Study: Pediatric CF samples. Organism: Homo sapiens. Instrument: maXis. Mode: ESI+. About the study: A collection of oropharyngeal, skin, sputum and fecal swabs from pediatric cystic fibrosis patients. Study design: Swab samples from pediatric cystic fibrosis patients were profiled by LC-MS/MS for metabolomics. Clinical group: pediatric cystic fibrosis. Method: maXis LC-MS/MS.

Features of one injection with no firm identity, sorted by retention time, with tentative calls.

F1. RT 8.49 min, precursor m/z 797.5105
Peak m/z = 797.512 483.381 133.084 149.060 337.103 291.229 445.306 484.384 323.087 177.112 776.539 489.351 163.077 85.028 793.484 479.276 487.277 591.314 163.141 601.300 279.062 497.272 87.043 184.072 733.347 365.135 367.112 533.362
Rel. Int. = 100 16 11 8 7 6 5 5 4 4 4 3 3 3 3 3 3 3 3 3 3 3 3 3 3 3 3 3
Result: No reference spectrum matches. Formula: undetermined. Small ions: 87.043 C4H7O2+, 85.028 C4H5O2+.

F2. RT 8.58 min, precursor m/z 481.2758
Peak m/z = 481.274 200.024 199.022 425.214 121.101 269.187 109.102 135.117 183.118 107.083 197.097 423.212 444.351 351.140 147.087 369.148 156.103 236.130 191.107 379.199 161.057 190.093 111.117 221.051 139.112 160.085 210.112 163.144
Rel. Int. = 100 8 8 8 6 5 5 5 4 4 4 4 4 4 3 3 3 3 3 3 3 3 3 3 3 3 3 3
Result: Composition C24H42NaO8+; not identified further. This ion alone may not settle the call.

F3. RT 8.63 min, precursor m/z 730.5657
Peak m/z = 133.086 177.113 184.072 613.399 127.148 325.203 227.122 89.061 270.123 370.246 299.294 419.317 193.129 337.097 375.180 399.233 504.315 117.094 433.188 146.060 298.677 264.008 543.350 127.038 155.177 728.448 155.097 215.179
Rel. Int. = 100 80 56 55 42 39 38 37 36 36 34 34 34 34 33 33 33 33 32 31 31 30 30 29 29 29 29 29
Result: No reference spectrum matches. Formula: undetermined. Small ions: 127.148 C9H19+.

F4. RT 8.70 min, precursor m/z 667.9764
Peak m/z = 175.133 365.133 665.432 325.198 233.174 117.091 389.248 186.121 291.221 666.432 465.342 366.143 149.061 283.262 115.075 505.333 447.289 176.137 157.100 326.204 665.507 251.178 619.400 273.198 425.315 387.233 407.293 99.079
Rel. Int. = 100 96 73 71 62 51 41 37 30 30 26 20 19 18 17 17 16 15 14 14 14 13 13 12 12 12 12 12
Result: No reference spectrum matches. Formula: undetermined. Small ions: 157.100 C12H13+, 117.091 C6H13O2+.

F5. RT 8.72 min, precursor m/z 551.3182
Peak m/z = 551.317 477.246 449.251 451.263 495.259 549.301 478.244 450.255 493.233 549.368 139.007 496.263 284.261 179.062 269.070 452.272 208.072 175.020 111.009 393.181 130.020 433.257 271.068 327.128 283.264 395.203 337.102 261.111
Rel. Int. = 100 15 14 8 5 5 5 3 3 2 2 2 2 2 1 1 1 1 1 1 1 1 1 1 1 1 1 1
ann = [C28H48NaO9+ (precursor)] [C24H38NaO8+] - [C23H40NaO7+] - - - - - - - - - - - - - [C4H8NaO6+] - - - [C25H37O6+] - - - [C19H32NaO7+] - [C15H17O4+]
Result: Likely formula C28H48O9 ([M+Na]+, ion C28H48NaO9+). This ion alone may not settle the call. Confidence 0.82.

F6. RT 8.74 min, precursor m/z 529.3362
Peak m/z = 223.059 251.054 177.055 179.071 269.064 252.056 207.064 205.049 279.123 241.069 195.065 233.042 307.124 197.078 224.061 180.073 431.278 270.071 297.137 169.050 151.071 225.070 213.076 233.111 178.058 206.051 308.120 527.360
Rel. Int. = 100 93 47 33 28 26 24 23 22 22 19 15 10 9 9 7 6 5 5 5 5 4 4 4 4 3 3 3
ann = [C11H11O5+] [C12H11O6+] [C10H9O3+] - [C12H13O7+] - [C11H11O4+] [C11H9O4+] - - [C10H11O4+] - - - - - [C26H39O5+] - - - - - - - - - - -
Result: Tentative composition C28H49O9+. This ion alone may not settle the call. Confidence 0.85.

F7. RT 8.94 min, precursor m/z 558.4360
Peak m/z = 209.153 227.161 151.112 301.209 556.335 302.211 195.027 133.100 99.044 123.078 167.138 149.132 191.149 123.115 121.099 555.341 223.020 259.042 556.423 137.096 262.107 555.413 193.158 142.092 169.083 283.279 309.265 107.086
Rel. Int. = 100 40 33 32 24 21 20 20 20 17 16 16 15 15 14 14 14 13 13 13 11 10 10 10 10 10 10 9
ann = [C13H21O2+] - [C10H15O+] - - [C19H28NO2+] [C9H7O5+] [C10H13+] [C5H7O2+] - - [C11H17+] - - - - - - - [C9H13O+] - - [C13H21O+] - - - - -
Result: Tentative composition C31H60NO7+. A better scan would help confirm this. Confidence 0.66.

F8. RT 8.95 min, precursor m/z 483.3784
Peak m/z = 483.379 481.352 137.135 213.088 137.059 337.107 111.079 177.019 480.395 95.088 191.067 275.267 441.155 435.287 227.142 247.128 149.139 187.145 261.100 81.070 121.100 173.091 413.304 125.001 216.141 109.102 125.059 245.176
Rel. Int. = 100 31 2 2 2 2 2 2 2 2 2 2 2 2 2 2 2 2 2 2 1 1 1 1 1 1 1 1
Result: Tentative composition C30H52NaO3+. A better scan would help confirm this.

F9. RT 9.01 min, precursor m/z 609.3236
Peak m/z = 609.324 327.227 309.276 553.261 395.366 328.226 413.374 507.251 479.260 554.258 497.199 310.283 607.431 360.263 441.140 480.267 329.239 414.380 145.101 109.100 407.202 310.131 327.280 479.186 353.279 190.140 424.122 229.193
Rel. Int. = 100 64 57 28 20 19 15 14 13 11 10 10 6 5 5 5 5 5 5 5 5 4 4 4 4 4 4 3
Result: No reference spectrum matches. Formula: undetermined. Neutral losses: C4H8 to 553.261. Small ions: 145.101 C11H13+.

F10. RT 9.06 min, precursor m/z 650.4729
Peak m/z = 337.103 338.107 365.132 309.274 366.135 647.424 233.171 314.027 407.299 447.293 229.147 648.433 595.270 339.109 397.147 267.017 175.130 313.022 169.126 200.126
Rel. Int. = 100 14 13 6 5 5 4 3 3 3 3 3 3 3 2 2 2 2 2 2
ann = [C13H22O8P+] - - - - - - - - - - - - - - - - - - -
Result: Tentative composition C34H69NO8P+. A better scan would help confirm this. Confidence 0.80.

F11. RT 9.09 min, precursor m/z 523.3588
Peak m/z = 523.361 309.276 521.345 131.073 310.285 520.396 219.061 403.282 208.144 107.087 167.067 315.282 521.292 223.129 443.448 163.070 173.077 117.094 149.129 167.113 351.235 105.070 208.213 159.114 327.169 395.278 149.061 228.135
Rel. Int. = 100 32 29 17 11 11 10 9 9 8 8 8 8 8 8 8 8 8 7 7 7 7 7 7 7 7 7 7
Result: Tentative composition C28H52NaO7+. A better scan would help confirm this.

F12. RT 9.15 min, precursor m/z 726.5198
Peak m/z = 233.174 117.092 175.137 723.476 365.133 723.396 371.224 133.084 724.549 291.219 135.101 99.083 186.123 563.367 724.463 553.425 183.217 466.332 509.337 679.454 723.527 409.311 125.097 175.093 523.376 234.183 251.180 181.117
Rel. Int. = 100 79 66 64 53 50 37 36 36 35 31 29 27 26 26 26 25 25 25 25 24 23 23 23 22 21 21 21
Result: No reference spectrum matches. Formula: undetermined. Small ions: 135.101 C6H15O3+.

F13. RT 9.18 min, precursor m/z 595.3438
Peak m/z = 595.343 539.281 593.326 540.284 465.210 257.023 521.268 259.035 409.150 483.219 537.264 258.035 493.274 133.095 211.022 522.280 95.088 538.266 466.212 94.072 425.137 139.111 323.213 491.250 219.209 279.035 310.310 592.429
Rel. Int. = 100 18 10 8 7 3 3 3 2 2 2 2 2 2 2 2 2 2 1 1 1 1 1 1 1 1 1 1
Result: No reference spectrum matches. Formula: undetermined. Neutral losses: C4H8 to 539.281. Small ions: 139.111 C9H15O+.

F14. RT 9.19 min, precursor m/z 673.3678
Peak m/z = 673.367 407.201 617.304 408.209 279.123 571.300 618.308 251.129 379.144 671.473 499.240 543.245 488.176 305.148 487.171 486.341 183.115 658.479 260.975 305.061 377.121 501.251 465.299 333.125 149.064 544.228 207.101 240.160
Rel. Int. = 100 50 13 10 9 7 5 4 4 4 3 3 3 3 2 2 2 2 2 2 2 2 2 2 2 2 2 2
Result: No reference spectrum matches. Tentative formulas, best first: C36H53N2O10+, score 0.08. Neutral losses: C4H8 to 617.304.

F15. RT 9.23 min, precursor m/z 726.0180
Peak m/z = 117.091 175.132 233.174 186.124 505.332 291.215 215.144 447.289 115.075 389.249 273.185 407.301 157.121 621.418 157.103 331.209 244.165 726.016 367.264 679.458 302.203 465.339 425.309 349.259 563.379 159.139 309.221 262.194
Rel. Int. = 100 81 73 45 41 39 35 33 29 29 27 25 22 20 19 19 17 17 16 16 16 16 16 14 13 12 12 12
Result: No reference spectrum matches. Formula: undetermined. Small ions: 117.091 C6H13O2+.
